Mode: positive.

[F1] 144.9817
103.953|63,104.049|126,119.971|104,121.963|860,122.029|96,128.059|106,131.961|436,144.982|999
Likely inorganic or metal-containing ion. It comes off at 9.4 min.

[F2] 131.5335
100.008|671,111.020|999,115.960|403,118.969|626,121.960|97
Likely inorganic or metal-containing ion. This scan alone may not settle the call. It comes off at 9.6 min.

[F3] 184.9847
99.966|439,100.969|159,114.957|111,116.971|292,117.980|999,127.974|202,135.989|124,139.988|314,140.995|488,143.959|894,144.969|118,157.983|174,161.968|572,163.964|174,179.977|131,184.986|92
Likely inorganic or metal-containing ion. It comes off at 9.7 min.

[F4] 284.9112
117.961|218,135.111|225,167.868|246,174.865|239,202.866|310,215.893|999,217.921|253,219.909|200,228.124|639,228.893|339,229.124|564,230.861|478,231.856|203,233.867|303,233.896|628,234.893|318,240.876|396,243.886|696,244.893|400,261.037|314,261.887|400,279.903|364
Likely inorganic or metal-containing ion. This scan alone may not settle the call. It comes off at 9.7 min.

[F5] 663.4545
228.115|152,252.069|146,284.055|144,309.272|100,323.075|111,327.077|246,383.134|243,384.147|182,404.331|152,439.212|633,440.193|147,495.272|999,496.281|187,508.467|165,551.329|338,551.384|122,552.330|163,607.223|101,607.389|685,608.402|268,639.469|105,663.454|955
Ion C42H64O4P+, likely [M+H]+ of C42H63O4P; structure open. It comes off at 9.4 min.

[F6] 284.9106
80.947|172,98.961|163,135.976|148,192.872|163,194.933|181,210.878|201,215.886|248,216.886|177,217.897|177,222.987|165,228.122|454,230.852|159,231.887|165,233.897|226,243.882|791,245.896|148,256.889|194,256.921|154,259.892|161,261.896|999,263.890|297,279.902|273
Likely inorganic or metal-containing ion. This scan alone may not settle the call. It comes off at 9.7 min.

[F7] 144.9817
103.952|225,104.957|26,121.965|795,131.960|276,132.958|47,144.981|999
Likely inorganic or metal-containing ion. It comes off at 9.9 min.

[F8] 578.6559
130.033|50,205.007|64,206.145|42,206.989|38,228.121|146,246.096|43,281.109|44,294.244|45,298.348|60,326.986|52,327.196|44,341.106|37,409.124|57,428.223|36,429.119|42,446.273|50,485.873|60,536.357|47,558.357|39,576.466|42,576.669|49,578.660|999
Best ion formula, uncertain: C40H84N+. This scan alone may not settle the call. It comes off at 9.4 min.

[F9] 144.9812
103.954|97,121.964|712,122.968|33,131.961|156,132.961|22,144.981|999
Likely inorganic or metal-containing ion. It comes off at 9.9 min.

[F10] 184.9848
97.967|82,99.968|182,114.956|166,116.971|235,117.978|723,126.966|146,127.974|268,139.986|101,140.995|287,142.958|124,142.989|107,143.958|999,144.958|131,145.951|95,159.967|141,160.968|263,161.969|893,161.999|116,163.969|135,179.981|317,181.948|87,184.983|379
Likely inorganic or metal-containing ion. It comes off at 10.0 min.

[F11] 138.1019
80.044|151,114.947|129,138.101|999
Best ion formula, uncertain: C7H12N3+. This scan alone may not settle the call. It comes off at 9.9 min.

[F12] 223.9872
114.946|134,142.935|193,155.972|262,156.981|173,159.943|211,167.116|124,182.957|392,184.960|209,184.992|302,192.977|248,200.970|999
Likely inorganic or metal-containing ion. This scan alone may not settle the call. It comes off at 9.9 min.

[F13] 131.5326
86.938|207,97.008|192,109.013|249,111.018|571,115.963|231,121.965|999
Likely inorganic or metal-containing ion. This scan alone may not settle the call. It comes off at 9.9 min.

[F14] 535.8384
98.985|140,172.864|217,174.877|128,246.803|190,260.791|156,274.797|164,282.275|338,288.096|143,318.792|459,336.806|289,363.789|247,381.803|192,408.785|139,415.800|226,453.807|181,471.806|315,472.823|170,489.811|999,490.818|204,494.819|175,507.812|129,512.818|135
Mass differences fit CH3NO to 490.818. It comes off at 9.8 min.

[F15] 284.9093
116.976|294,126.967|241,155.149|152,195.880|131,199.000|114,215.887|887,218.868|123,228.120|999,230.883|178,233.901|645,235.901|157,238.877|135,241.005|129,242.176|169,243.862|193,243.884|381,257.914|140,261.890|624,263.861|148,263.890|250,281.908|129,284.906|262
Likely inorganic or metal-containing ion. This scan alone may not settle the call. It comes off at 9.7 min.

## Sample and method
Sample origin: Homo sapiens
Mass spectrometer: maXis
Study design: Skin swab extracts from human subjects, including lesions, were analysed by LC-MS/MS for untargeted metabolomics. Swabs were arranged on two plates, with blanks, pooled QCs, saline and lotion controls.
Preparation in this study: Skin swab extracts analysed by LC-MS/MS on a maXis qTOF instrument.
Run details: material: skin swab extract
Title: skin swabs
Accession: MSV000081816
